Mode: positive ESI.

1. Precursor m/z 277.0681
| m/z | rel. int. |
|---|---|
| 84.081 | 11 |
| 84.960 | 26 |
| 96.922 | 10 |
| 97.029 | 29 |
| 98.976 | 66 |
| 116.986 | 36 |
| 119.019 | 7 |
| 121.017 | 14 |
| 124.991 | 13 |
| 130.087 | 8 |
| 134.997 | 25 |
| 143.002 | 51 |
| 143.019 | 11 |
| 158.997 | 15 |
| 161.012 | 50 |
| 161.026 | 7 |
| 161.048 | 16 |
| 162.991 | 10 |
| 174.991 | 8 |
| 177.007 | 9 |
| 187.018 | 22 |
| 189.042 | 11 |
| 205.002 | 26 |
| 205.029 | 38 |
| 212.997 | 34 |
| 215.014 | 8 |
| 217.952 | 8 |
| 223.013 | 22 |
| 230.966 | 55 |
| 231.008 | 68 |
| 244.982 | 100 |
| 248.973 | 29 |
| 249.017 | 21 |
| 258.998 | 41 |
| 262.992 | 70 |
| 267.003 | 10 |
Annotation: By mass alone: 97.029 C5H5O2+. Elutes at 0.6 min.

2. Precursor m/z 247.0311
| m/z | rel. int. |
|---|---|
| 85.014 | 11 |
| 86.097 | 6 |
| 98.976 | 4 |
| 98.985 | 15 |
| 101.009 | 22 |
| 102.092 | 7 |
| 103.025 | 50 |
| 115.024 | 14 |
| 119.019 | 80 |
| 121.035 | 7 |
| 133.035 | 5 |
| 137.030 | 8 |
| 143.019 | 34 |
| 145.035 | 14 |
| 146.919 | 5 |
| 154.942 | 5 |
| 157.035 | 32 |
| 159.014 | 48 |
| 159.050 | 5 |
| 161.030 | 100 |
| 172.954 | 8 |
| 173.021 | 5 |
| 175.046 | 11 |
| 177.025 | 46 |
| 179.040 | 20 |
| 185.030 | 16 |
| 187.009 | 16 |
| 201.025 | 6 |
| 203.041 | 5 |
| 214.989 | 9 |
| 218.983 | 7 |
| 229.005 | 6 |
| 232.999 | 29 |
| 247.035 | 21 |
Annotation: Neutral losses: C2H4O2 to 187.009. Elutes at 0.6 min.

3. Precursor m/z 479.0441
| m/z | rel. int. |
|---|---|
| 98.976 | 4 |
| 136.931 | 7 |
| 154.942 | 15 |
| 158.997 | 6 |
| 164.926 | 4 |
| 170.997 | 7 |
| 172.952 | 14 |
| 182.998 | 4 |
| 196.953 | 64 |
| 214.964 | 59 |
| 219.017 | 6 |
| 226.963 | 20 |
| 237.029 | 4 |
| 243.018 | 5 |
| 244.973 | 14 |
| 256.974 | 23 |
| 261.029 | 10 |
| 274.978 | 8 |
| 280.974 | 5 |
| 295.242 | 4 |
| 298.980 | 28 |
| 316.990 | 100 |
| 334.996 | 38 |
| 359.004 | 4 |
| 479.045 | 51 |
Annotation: Reads as inorganic or metal-containing ion. Estimated probability 0.80. Elutes at 0.6 min.

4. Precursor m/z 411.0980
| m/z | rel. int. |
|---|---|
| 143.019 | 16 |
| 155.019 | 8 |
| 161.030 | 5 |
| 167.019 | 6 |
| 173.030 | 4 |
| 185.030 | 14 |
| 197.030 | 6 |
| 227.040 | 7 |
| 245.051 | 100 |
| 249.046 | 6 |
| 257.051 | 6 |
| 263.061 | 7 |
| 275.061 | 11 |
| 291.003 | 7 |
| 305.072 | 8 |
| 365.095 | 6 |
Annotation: Ranked ion formulas (unconfirmed): C15H25O9P2+ (96% of fragment height); C16H19N4O7S+ (100% of fragment height). Elutes at 0.6 min.

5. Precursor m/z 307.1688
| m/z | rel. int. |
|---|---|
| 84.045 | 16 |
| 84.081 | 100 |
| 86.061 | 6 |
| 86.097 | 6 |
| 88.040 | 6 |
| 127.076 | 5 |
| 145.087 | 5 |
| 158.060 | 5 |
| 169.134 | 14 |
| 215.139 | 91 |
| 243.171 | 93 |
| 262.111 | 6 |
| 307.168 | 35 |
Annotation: By mass alone: 88.040 C3H6NO2+, 86.097 C5H12N+, 86.061 C4H8NO+, 84.081 C5H10N+, 84.045 C4H6NO+. Often a marker: 84.081 (lysine or pipecolate immonium), 84.045 (glutamate or glutamine fragment); isomers are possible. Ranked ion formulas (unconfirmed): C13H27N2O4S+ (95% of fragment height). Elutes at 1.1 min.

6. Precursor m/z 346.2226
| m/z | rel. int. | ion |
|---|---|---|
| 102.092 | 73 |  |
| 123.117 | 12 | C9H15+ |
| 145.049 | 6 | C6H9O4+ |
| 147.044 | 100 | C9H7O2+ (C8H25NO4 lost) |
| 149.060 | 5 | C9H9O2+ (C8H23NO4 lost) |
| 346.223 | 62 | C17H32NO6+ (precursor) |
Annotation: Tentative composition C17H32NO6+. This spectrum alone may not be enough to confirm it. Estimated probability 0.73. Elutes at 1.2 min.

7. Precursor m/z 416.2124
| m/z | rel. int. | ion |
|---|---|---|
| 85.029 | 100 | C4H5O2+ |
| 91.040 | 5 | C3H7O3+ |
| 97.029 | 27 | C5H5O2+ |
| 99.045 | 4 | C5H7O2+ |
| 109.029 | 9 | C6H5O2+ |
| 127.039 | 39 | C6H7O3+ |
| 145.050 | 68 | C6H9O4+ |
| 163.060 | 16 | C6H11O5+ |
Annotation: Tentatively CCCCOC1OC(CO)C(OC2OC(CO)C(O)C(O)C2O)C(O)C1O or a related isomer (C16H30O11, [M+NH4]+). Estimated probability 0.52. Elutes at 1.2 min.
Possible structures for C16H30O11 [M+NH4]+ (probability): CCCCOC1OC(CO)C(OC2OC(CO)C(O)C(O)C2O)C(O)C1O 34%; other 66%

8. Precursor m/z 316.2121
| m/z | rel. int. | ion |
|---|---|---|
| 84.081 | 3 | C5H10N+ |
| 85.065 | 3 | C5H9O+ |
| 99.045 | 3 | C5H7O2+ |
| 102.092 | 11 | C5H12NO+ |
| 115.039 | 3 | C5H7O3+ |
| 123.117 | 4 | C9H15+ (C7H15NO5 lost) |
| 159.065 | 15 | C7H11O4+ (C9H19NO lost) |
| 176.092 | 18 | C7H14NO4+ (C9H16O lost) |
| 216.123 | 71 | C10H18NO4+ (C6H12O lost) |
| 316.212 | 100 | C16H30NO5+ (precursor) |
Annotation: Tentatively COC(=O)CCC(=O)OCCN1C(C)(C)CC(O)CC1(C)C (C16H29NO5, [M+H]+). Estimated probability 0.66. Elutes at 1.2 min.
Possible structures for C16H29NO5 [M+H]+ (probability): COC(=O)CCC(=O)OCCN1C(C)(C)CC(O)CC1(C)C 66%; C=C(CC(=O)OC)OOCCN1C(C)(C)CC(O)CC1(C)C 6%; COC(=O)CCC(=O)OCCN1C(C)(C)CCC(O)C1(C)C 3%; other 25%

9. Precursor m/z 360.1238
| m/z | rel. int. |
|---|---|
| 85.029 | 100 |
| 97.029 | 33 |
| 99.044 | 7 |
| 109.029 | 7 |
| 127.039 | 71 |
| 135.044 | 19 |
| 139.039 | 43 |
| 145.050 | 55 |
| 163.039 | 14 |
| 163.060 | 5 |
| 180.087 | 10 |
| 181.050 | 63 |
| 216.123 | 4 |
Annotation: By mass alone: 85.029 C4H5O2+. Ranked ion formulas (unconfirmed): C19H19FNO5+ (98% of fragment height). Elutes at 1.5 min.

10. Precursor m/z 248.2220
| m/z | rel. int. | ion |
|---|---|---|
| 88.076 | 11 | C4H10NO+ (C9H20O2 lost) |
| 106.087 | 100 | C4H12NO2+ (C9H18O lost) |
| 248.222 | 19 | C13H30NO3+ (precursor) |
Annotation: C13H30NO3+; most likely C13H29NO3 as [M+H]+. No structure assigned. Estimated probability 0.71. Elutes at 1.6 min.

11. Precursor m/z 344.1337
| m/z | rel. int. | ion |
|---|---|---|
| 85.029 | 12 | C4H5O2+ |
| 147.044 | 100 | C9H7O2+ (C6H15NO6 lost) |
| 163.039 | 36 | C9H7O3+ (C6H15NO5 lost) |
| 165.055 | 69 | C9H9O3+ (C6H13NO5 lost) |
Annotation: Tentatively Coumaroyl Hexoside, O=C(C=Cc1ccc(O)cc1)OC1OC(CO)C(O)C(O)C1O or a related isomer (C15H18O8, [M+NH4]+). Estimated probability 0.56. Elutes at 1.6 min.
Possible structures for C15H18O8 [M+NH4]+ (probability): Coumaroyl Hexoside, O=C(C=Cc1ccc(O)cc1)OC1OC(CO)C(O)C(O)C1O 56%; O=C(C=Cc1ccccc1O)OC1OC(CO)C(O)C(O)C1O 5%; O=C(C=Cc1ccc(O)cc1)OCC1OC(O)C(O)C(O)C1O 4%; O=C(O)C=Cc1ccc(OC2OC(CO)C(O)C(O)C2O)cc1 4%; other 31%

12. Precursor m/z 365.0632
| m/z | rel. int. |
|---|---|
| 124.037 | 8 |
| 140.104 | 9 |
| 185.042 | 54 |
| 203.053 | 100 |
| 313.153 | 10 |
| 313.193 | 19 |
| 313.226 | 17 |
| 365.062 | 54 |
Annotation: The ion is C15H18KO8+. Another ion of the same compound would help confirm this. Elutes at 2.1 min.

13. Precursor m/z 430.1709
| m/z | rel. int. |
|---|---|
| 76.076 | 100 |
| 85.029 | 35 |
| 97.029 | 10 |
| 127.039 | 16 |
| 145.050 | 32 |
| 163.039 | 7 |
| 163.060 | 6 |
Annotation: Ranked ion formulas (unconfirmed): C19H28NO10+ (100% of fragment height). If C19H28NO10+: peaks explained: 163.060 C6H11O5+, 163.039 C9H7O3+, 145.050 C6H9O4+, 127.039 C6H7O3+, 97.029 C5H5O2+, 85.029 C4H5O2+. Elutes at 2.3 min.

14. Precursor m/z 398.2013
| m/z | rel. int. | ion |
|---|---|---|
| 81.034 | 4 | C5H5O+ |
| 81.071 | 5 | C6H9+ |
| 85.029 | 100 | C4H5O2+ |
| 91.040 | 5 | C3H7O3+ |
| 97.029 | 73 | C5H5O2+ |
| 109.029 | 12 | C6H5O2+ |
| 111.081 | 8 | C7H11O+ |
| 115.039 | 59 | C5H7O3+ |
| 127.039 | 49 | C6H7O3+ |
| 133.050 | 11 | C5H9O4+ |
| 135.081 | 4 | C9H11O+ |
| 145.050 | 82 | C6H9O4+ |
| 163.039 | 5 | C9H7O3+ |
| 163.060 | 18 | C6H11O5+ |
| 165.092 | 4 | C10H13O2+ |
| 177.092 | 7 | C11H13O2+ |
| 183.102 | 7 | C10H15O3+ |
| 195.102 | 9 | C11H15O3+ |
| 213.113 | 8 | C11H17O4+ (C5H15NO6 lost) |
| 223.061 | 5 |  |
| 231.124 | 5 | C11H19O5+ (C5H13NO5 lost) |
| 241.072 | 10 |  |
| 259.083 | 7 |  |
| 295.103 | 17 | C11H19O9+ (C5H13NO lost) |
| 313.278 | 6 |  |
| 313.308 | 5 |  |
Annotation: Tentatively C=C(C)CCOC1OC(COC2OCC(O)C(O)C2O)C(O)C(O)C1O or a related isomer (C16H28O10, [M+NH4]+). Class: Fatty Acyls. Estimated probability 0.52. Elutes at 2.5 min.
Possible structures for C16H28O10 [M+NH4]+ (probability): C=C(C)CCOC1OC(COC2OCC(O)C(O)C2O)C(O)C(O)C1O 8%; C=C(C)CCOC1OC(COC2OC(CO)C(O)C2O)C(O)C(O)C1O 5%; CCC=CCOC1OC(COC2OCC(O)C(O)C2O)C(O)C(O)C1O 5%; other 82%

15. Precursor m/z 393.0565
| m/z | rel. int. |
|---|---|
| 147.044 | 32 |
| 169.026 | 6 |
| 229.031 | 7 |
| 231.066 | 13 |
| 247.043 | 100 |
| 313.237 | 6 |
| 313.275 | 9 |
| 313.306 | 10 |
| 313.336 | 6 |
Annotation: Ranked ion formulas (unconfirmed): C16H13N2O10+ (69% of fragment height). Elutes at 2.6 min.

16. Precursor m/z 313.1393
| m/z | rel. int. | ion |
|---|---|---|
| 85.029 | 100 | C4H5O2+ |
| 91.039 | 7 | C3H7O3+ |
| 97.029 | 29 | C5H5O2+ |
| 99.045 | 6 | C5H7O2+ |
| 107.050 | 7 | C7H7O+ |
| 109.029 | 6 | C6H5O2+ |
| 127.039 | 37 | C6H7O3+ (C8H14N2O3 lost) |
| 145.050 | 62 | C6H9O4+ (C8H12N2O2 lost) |
| 163.060 | 5 | C6H11O5+ (C8H10N2O lost) |
| 180.087 | 12 | C6H14NO5+ (C8H7NO lost) |
| 313.139 | 5 | C14H21N2O6+ (precursor) |
Annotation: [M+NH4]+ of C14H17NO6; probably Prulaurasin, N#CC(OC1OC(CO)C(O)C(O)C1O)c1ccccc1 or a near isomer. Class: Organooxygen compounds. Estimated probability 0.84. Elutes at 2.7 min.
Possible structures for C14H17NO6 [M+NH4]+ (probability): Prulaurasin, N#CC(OC1OC(CO)C(O)C(O)C1O)c1ccccc1 84%; [C-]#[N+]C(OC1OC(CO)C(O)C(O)C1O)c1ccccc1 5%; N#CCc1ccc(OC2OC(CO)C(O)C(O)C2O)cc1 4%; other 7%

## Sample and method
Organism: Psychotria insularum
Instrument: Q Exactive
Preparation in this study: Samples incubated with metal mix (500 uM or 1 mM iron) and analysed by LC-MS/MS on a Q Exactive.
Sample: treatment: no metal added; material: leaf extract
Data set: 10142020 Fe binding compounds
